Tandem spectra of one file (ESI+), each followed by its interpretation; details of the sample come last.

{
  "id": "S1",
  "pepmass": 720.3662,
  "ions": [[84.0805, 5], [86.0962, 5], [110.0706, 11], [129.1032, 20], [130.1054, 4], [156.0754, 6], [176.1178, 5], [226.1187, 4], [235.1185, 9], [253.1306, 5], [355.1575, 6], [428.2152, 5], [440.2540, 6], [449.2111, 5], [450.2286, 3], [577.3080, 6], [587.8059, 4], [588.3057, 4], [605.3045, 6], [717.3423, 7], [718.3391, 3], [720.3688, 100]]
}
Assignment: Low-mass fragments fit 129.1032 C6H13N2O+, 110.0706 C5H8N3+, 86.0962 C5H12N+, 84.0805 C5H10N+. Possible markers: 110.0706 (histidine immonium), 86.0962 (leucine or isoleucine immonium), 84.0805 (lysine or pipecolate immonium). RT 1.7 min.

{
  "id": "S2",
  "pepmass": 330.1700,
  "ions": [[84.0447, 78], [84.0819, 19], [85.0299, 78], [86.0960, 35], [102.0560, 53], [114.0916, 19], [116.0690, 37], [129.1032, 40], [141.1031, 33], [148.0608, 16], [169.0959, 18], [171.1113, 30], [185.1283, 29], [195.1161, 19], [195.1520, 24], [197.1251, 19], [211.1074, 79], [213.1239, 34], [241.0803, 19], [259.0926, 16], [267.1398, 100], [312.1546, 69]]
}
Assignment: Ion formula probably C19H24NO4+. Some main peaks are unassigned, so the spectrum may be mixed. RT 1.7 min.

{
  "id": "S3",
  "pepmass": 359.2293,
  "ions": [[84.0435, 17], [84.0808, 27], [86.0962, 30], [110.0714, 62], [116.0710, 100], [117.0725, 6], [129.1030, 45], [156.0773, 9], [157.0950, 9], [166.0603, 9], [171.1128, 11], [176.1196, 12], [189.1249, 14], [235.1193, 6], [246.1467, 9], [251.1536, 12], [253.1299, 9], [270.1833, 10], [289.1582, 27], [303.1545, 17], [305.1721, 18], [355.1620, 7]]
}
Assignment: Likely formula C16H30N4O5 ([M+H]+, ion C16H31N4O5+). A better scan would help confirm this. Estimated probability 0.82. RT 1.7 min.
Annotated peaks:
84.0435 C4H6NO+
84.0808 C5H10N+
86.0962 C5H12N+
110.0714 C5H8N3+
116.0710 C5H10NO2+
129.1030 C6H13N2O+
156.0773 C6H10N3O2+
166.0603 C7H8N3O2+ loss of C9H23NO3
171.1128 C8H15N2O2+ loss of C8H16N2O3
176.1196 C12H16O+•
305.1721 C16H23N3O3+•

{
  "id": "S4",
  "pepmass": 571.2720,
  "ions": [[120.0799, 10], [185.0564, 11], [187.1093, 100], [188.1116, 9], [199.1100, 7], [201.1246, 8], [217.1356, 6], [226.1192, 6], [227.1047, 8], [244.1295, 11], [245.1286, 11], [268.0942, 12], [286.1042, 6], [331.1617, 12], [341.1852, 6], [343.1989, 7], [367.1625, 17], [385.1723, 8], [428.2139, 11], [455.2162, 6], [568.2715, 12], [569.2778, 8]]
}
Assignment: Ion formula probably C24H39N6O10+. A better scan would help confirm this. Estimated probability 0.68. RT 1.7 min.
Annotated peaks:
120.0799 C8H10N+
187.1093 C11H13N3+•
201.1246 C9H17N2O3+
226.1192 C10H16N3O3+
227.1047 C11H11N6+
244.1295 C10H18N3O4+
245.1286 C14H17N2O2+
286.1042 C11H16N3O6+
341.1852 C20H25N2O3+
343.1989 C15H27N4O5+
385.1723 C16H25N4O7+ loss of C8H14N2O3
428.2139 C18H30N5O7+ loss of C6H9NO3

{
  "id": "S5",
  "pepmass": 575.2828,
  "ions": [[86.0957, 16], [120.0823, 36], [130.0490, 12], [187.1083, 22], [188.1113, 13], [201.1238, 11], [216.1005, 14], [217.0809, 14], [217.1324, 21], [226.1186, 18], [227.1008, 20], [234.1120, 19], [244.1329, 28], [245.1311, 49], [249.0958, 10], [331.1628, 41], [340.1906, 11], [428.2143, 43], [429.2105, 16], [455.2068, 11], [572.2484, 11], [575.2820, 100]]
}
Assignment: [M+H]+ of C27H38N6O8; a weak lead is NC(=O)CCC(NC(=O)C1CCCN1C(=O)C1CCCN1C(=O)C(N)Cc1ccccc1)C(=O)NC(CO)C(=O)O or something close to it. Class: Polypeptides. Estimated probability 0.69. RT 1.8 min.
Structure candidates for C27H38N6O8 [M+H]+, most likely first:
NC(=O)CCC(NC(=O)C1CCCN1C(=O)C1CCCN1C(=O)C(N)Cc1ccccc1)C(=O)NC(CO)C(=O)O (0.69)
not listed (0.31)
Annotated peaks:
86.0957 C5H12N+
187.1083 C8H15N2O3+
201.1238 C9H17N2O3+
226.1186 C10H16N3O3+
234.1120 C13H16NO3+
244.1329 C15H18NO2+
245.1311 C19H17+
340.1906 C21H26NO3+
428.2143 C18H30N5O7+ loss of C9H9NO
429.2105 C17H29N6O7+ loss of C10H10O

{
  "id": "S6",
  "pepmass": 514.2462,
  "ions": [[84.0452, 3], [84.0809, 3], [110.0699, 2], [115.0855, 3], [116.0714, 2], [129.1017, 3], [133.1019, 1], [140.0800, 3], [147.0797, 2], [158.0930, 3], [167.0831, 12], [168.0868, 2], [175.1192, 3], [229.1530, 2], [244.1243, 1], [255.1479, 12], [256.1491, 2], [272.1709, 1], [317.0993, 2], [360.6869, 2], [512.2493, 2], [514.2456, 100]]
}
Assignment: Likely formula C21H35N7O6S ([M+H]+, ion C21H36N7O6S+). Estimated probability 0.78. RT 1.8 min.
Structure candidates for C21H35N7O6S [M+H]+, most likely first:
CSCCC(NC(=O)C1CCC(=O)N1)C(=O)N1CCCC1C(=O)NC(CCCNC(=N)N)C(=O)O (in silico) (0.10)
not listed (0.90)
Annotated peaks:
84.0452 C4H6NO+
84.0809 C5H10N+
116.0714 C5H10NO2+
129.1017 C6H13N2O+
133.1019 C10H13+
147.0797 C10H11O+
158.0930 C6H12N3O2+
175.1192 C6H15N4O2+
272.1709 C11H22N5O3+
514.2456 C21H36N7O6S+ precursor

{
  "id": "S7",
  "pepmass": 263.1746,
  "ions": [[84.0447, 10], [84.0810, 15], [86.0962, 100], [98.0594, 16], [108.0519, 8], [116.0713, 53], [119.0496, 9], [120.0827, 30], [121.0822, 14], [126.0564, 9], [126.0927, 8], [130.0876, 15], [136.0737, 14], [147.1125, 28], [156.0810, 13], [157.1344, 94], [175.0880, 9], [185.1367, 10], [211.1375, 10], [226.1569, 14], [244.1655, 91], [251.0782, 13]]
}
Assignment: Low-mass fragments fit 157.1344 C8H17N2O+, 147.1125 C6H15N2O2+, 116.0713 C5H10NO2+, 86.0962 C5H12N+, 84.0810 C5H10N+, 84.0447 C4H6NO+. Possible markers: 86.0962 (leucine or isoleucine immonium). RT 1.8 min.

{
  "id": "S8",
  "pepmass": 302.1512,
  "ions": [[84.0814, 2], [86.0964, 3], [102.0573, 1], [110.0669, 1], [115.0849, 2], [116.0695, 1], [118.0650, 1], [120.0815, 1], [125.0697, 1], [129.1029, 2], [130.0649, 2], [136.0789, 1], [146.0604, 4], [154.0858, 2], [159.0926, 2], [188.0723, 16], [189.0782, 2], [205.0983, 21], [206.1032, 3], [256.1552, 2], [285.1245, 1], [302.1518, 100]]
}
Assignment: [M+H]+ of C16H19N3O3; a weak lead is prolyltryptophan, O=C(O)C(Cc1c[nH]c2ccccc12)NC(=O)C1CCCN1 or something close to it. Class: Carboxylic acids and derivatives. Estimated probability 0.62. RT 1.8 min.
Structure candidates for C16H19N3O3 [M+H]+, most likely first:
prolyltryptophan, O=C(O)C(Cc1c[nH]c2ccccc12)NC(=O)C1CCCN1 (0.62)
not listed (0.38)
Annotated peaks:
84.0814 C5H10N+
86.0964 C5H12N+
118.0650 C8H8N+ loss of C8H12N2O3
120.0815 C8H10N+ loss of C8H10N2O3
129.1029 C6H13N2O+ loss of C10H7NO2
130.0649 C9H8N+ loss of C7H12N2O3
146.0604 C9H8NO+ loss of C7H12N2O2
154.0858 C8H12NO2+ loss of C8H8N2O
159.0926 C10H11N2+ loss of C6H9NO3
205.0983 C11H13N2O2+ loss of C5H7NO
285.1245 C16H17N2O3+ loss of NH3
302.1518 C16H20N3O3+ precursor

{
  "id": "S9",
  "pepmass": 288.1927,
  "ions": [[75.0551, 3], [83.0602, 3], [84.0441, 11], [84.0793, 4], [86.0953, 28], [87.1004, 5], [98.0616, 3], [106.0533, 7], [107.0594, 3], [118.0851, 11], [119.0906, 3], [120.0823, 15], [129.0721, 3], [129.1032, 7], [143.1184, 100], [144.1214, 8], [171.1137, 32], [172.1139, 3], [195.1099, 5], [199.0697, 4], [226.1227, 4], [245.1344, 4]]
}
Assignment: Likely formula C13H25N3O4 ([M+H]+, ion C13H26N3O4+). A better scan would help confirm this. Estimated probability 0.92. RT 1.8 min.
Structure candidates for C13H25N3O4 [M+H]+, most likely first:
Gly-Leu-Val, CC(C)CC(NC(=O)CN)C(=O)NC(C(=O)O)C(C)C (0.13)
Gly-Ile-Val, CCC(C)C(NC(=O)CN)C(=O)NC(C(=O)O)C(C)C (0.08)
not listed (0.79)
Annotated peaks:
84.0441 C4H6NO+
129.1032 C6H13N2O+ loss of C7H13NO3
143.1184 C7H15N2O+ loss of C6H11NO3
171.1137 C8H15N2O2+ loss of C5H11NO2

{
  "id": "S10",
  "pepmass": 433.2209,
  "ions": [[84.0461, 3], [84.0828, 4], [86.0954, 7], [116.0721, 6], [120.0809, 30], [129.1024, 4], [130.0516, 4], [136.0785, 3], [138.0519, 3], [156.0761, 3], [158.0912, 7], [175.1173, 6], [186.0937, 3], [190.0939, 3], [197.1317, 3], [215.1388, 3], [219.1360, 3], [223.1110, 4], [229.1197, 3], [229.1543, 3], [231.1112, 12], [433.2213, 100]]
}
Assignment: Likely formula C20H28N6O5 ([M+H]+, ion C20H29N6O5+). Estimated probability 0.88. RT 1.8 min.
Structure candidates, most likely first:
PyroGlu-Phe-Arg, NC(N)=NCCCC(NC(=O)C(Cc1ccccc1)NC(=O)C1CCC(=O)N1)C(=O)O as [M+H]+ (0.50)
Glu-Phe-Arg, NC(N)=NCCCC(NC(=O)C(Cc1ccccc1)NC(=O)C(N)CCC(=O)O)C(=O)O as [M+H-H2O]+ (0.07)
not listed (0.43)
Annotated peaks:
120.0809 C8H10N+
129.1024 C6H13N2O+
130.0516 C8H6N2+•
156.0761 C6H10N3O2+
190.0939 C5H12N5O3+
197.1317 C15H17+
215.1388 C10H19N2O3+
219.1360 C10H15N6+
223.1110 C16H15O+
229.1543 C11H21N2O3+
433.2213 C20H29N6O5+ precursor

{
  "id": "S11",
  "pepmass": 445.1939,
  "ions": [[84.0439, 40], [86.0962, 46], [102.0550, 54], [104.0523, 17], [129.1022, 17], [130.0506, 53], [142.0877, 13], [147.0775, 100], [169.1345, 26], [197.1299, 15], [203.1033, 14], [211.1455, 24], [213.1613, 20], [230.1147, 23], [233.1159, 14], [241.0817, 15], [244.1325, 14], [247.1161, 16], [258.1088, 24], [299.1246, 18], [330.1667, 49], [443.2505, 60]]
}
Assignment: Low-mass fragments fit 169.1345 C9H17N2O+, 130.0506 C5H8NO3+, 102.0550 C4H8NO2+, 86.0962 C5H12N+, 84.0439 C4H6NO+. Possible markers: 86.0962 (leucine or isoleucine immonium), 84.0439 (glutamate or glutamine fragment). RT 1.9 min.

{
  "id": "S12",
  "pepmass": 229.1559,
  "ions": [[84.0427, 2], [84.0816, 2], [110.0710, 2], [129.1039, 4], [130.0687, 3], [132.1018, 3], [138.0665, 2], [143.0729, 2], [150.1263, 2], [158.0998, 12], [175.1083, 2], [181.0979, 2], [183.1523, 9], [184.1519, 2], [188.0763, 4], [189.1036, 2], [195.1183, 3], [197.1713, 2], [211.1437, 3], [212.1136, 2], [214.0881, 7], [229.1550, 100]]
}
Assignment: Ion formula probably C11H21N2O3+. A better scan would help confirm this. RT 1.9 min.

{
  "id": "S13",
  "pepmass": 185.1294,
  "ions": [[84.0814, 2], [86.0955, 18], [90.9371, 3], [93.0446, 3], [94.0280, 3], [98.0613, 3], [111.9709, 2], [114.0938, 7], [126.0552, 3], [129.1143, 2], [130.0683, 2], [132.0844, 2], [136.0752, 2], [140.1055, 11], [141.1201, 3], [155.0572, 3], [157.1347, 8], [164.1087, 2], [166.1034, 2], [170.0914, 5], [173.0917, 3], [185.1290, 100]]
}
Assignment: Likely formula C9H16N2O2 ([M+H]+, ion C9H17N2O2+). RT 1.9 min.

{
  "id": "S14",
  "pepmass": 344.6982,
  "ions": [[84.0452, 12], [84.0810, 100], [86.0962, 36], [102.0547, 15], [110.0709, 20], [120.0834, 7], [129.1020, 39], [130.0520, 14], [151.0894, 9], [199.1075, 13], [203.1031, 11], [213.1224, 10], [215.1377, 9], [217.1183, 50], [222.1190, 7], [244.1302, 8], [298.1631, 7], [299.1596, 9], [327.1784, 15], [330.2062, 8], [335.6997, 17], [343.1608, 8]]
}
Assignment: Low-mass fragments fit 110.0709 C5H8N3+, 102.0547 C4H8NO2+, 86.0962 C5H12N+, 84.0810 C5H10N+, 84.0452 C4H6NO+. Possible markers: 110.0709 (histidine immonium), 86.0962 (leucine or isoleucine immonium), 84.0810 (lysine or pipecolate immonium). RT 1.9 min.

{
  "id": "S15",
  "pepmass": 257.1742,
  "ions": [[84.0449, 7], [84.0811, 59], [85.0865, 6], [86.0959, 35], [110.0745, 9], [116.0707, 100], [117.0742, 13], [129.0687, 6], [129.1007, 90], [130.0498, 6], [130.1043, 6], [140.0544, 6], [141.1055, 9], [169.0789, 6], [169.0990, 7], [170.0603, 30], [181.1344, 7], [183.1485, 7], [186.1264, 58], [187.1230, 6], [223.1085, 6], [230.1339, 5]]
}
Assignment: Low-mass fragments fit 86.0959 C5H12N+, 84.0811 C5H10N+. Possible markers: 86.0959 (leucine or isoleucine immonium), 84.0811 (lysine or pipecolate immonium). RT 1.9 min.

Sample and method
Sample origin: Escherichia coli
Mass spectrometer: maXis 4G
Preparation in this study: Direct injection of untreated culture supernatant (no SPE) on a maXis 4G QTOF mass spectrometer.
Sample: extract: untreated, no SPE; method: direct injection, maXis 4G; setting: American Gut bloom isolates; material: culture supernatant
Data set: AMG Bloom Attack untreated supernatant
Keywords: bloom, bacteria, cultures
Repository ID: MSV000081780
